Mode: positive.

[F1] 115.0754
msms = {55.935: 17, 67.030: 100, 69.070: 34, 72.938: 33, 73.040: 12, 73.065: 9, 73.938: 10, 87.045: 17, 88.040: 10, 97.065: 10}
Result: Ion C6H11O2+, likely [M+H]+ of C6H10O2; structure open. Some main peaks are unassigned, so the spectrum may be mixed. Retention time: 1.1 min.

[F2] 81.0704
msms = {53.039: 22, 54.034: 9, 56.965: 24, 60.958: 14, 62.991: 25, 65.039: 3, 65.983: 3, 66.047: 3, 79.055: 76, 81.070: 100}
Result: Mass differences fit C2H4 to 53.039. By mass alone: 79.055 C6H7+, 53.039 C4H5+. Retention time: 1.3 min.

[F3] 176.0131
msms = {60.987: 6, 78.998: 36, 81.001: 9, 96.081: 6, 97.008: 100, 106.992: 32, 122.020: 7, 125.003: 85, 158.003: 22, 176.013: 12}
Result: Mass differences fit H2O to 158.003. Retention time: 1.5 min.

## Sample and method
Species: Arabidopsis thaliana
Instrument: Q Exactive
Setting: far-red enriched light
Genotype: sulfotransferase 2a mutant
Method: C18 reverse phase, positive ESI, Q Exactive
Extract: methanol-water (1:1)
Treatment: wounding
Time: 3 h after wounding
Material: leaves
Title: Athaliana WT mutant 0-6h positive mode
